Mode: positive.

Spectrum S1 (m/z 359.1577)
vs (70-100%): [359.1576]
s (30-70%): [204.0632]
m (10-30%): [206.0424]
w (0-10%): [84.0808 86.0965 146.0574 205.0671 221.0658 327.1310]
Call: Ion formula probably C17H24N2NaO5+. Retention 189 s.
Peaks: 359.1576 precursor; 327.1310 C16H20N2NaO4+ (CH4O lost); 206.0424 C8H9NNaO4+; 204.0632 C9H11NNaO3+; 146.0574 C7H9NNaO+

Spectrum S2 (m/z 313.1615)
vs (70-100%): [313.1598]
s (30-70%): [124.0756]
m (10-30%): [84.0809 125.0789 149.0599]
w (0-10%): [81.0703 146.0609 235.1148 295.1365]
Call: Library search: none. Formula: undetermined. Losses from the precursor: C6H6 to 235.1148. Fragments with one fitting formula: 124.0756 C7H10NO+, 84.0809 C5H10N+, 81.0703 C6H9+. Retention 190 s.

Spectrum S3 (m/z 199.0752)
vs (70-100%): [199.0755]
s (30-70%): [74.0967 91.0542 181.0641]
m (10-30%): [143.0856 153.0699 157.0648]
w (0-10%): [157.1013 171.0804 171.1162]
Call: Ion formula probably C13H11O2+. Retention 190 s.
Structure candidates for C13H10O2 [M+H]+, most likely first: 2-benzylcyclohexa-2,5-diene-1,4-dione, O=C1C=CC(=O)C(Cc2ccccc2)=C1: 0.09; Xanthydrol, OC1c2ccccc2Oc2ccccc21: 0.08; O=C1C=CC(=O)C2=C1C1C=CC2C12CC2: 0.04; none of these: 0.79
Peaks: 199.0755 precursor; 181.0641 C13H9O+ (H2O lost); 171.0804 C12H11O+ (CO lost); 157.0648 C11H9O+ (C2H2O lost); 153.0699 C12H9+ (CH2O2 lost); 143.0856 C11H11+ (C2O2 lost); 91.0542 C7H7+

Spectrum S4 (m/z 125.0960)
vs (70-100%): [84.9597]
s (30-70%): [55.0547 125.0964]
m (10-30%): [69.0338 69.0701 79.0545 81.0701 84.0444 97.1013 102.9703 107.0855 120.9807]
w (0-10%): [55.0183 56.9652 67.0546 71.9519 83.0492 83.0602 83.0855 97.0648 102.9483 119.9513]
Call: Likely formula C8H12O ([M+H]+, ion C8H13O+). Retention 196 s.

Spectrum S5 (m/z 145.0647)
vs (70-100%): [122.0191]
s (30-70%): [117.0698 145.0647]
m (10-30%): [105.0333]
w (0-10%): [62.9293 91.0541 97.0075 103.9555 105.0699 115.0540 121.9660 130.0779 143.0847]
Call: The ion is C10H9O+. Retention 196 s.

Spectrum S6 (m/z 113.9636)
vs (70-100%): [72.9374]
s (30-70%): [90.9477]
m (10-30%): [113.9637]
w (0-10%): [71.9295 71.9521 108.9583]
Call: Likely iron adduct ion: FeC2H4NO+. Retention 197 s.

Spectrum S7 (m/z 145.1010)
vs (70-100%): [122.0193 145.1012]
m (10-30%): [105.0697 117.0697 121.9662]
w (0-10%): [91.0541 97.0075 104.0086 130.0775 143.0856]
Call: The ion is C11H13+. Retention 199 s.

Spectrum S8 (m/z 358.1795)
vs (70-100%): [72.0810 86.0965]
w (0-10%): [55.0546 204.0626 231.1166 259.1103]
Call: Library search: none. Ranked ion formulas (unconfirmed): C16H28N3O4S+ (score 0.41, explains 89%). Fragments with one fitting formula: 86.0965 C5H12N+, 72.0810 C4H10N+, 55.0546 C4H7+. Retention 200 s.

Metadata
Organism: Mus musculus
Instrument: Q Exactive
Latitude and longitude as deposited: 40.10 N, 107.25 W
Treatment: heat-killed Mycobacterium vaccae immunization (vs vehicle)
Time: day 48
Setting: normal light:dark cycle
Material: feces
Strain: C57BL/6N
Social defeat: SD
Method: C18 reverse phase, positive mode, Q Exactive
Project: ONR Primary - Stool
